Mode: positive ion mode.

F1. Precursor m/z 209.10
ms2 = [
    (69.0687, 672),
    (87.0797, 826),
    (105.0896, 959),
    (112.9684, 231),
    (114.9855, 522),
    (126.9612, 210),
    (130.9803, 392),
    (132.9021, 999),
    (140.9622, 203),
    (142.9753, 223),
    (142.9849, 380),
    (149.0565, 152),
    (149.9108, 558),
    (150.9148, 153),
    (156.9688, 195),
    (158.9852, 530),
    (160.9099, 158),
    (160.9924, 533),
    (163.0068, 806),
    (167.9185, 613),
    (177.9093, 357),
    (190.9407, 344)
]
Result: Reads as inorganic or metal-containing ion. A better scan would help confirm this. It comes off at 3.4 min.

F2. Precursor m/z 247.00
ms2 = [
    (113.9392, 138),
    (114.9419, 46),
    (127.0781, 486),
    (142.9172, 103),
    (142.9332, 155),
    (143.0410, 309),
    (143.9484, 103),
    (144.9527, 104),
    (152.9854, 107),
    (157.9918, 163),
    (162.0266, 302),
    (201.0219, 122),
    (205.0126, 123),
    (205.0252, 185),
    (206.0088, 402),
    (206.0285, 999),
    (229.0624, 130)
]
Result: Reads as inorganic or metal-containing ion. A better scan would help confirm this. It comes off at 3.4 min.

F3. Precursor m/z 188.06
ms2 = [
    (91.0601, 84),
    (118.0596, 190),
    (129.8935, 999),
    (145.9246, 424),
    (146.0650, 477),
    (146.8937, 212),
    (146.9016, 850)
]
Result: Reads as inorganic or metal-containing ion. A better scan would help confirm this. It comes off at 3.4 min.

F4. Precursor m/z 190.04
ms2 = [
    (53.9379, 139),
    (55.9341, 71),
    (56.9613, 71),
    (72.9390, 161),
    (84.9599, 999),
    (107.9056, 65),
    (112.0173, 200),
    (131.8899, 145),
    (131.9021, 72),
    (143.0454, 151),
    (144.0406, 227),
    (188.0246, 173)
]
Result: Reads as inorganic or metal-containing ion. A better scan would help confirm this. It comes off at 3.4 min.

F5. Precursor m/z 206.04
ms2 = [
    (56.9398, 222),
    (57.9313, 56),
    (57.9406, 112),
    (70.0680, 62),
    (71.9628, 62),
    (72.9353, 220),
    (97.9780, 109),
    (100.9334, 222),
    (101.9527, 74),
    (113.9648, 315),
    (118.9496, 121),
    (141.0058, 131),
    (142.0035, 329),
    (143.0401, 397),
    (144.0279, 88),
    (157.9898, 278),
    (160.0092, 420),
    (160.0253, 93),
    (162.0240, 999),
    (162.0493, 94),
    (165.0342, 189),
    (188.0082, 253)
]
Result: Reads as siloxane background ion. A better scan would help confirm this. It comes off at 3.4 min.

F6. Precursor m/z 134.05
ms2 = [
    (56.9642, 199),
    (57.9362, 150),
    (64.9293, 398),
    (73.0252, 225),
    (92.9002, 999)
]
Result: Reads as inorganic or metal-containing ion. A better scan would help confirm this. It comes off at 3.4 min.

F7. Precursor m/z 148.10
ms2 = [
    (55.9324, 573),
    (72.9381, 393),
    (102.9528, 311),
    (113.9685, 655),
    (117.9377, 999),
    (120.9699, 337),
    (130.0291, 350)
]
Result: Reads as inorganic or metal-containing ion. A better scan would help confirm this. The spectrum may be mixed. It comes off at 3.4 min.

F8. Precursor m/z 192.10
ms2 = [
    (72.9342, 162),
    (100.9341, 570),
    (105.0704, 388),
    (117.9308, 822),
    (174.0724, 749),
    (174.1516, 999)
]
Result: Reads as inorganic or metal-containing ion. A better scan would help confirm this. It comes off at 3.4 min.

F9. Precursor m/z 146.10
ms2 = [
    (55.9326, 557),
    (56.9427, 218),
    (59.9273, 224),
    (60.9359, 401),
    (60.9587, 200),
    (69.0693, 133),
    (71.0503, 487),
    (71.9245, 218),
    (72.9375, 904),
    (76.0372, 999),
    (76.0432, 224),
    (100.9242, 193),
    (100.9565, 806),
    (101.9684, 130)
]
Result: Reads as inorganic or metal-containing ion. A better scan would help confirm this. It comes off at 3.4 min.

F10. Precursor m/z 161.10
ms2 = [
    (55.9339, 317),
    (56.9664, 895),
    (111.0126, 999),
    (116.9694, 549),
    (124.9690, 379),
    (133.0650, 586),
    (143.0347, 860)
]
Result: Reads as inorganic or metal-containing ion. A better scan would help confirm this. It comes off at 3.4 min.

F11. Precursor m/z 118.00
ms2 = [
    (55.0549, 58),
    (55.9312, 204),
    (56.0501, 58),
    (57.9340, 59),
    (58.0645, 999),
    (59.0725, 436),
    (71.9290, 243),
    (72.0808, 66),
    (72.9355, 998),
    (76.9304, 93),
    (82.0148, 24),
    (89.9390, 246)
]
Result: Reads as inorganic or metal-containing ion. It comes off at 3.4 min.

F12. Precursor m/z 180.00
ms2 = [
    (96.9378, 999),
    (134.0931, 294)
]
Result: Reads as inorganic or metal-containing ion. A better scan would help confirm this. It comes off at 3.4 min.

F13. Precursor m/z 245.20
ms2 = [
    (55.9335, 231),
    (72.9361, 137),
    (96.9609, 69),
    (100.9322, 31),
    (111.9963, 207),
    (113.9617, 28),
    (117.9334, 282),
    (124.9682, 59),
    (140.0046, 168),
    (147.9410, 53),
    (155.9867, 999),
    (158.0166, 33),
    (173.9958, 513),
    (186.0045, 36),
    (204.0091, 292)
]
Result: Reads as inorganic or metal-containing ion. A better scan would help confirm this. It comes off at 3.4 min.

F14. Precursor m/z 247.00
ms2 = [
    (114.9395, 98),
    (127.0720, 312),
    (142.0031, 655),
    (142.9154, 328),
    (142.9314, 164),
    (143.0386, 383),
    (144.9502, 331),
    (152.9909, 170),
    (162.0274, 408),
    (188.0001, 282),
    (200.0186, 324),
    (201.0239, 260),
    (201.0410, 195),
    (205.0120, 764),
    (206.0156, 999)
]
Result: Reads as inorganic or metal-containing ion. A better scan would help confirm this. It comes off at 3.4 min.

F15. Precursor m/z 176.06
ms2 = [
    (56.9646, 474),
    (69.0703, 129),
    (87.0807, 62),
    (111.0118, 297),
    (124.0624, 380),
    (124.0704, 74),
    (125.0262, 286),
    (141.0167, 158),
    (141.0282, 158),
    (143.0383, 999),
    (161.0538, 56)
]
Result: Reads as calcium adduct ion (CaC8H12N2+). It comes off at 3.4 min.

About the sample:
Sample origin: Mus musculus
MS platform: ABI Sciex 5600 TripleTOF
Study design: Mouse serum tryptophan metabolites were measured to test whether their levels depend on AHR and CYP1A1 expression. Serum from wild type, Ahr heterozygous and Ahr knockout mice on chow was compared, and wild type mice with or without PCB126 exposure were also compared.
Material: serum
Genotype: wild type
Treatment: untreated control
Sample: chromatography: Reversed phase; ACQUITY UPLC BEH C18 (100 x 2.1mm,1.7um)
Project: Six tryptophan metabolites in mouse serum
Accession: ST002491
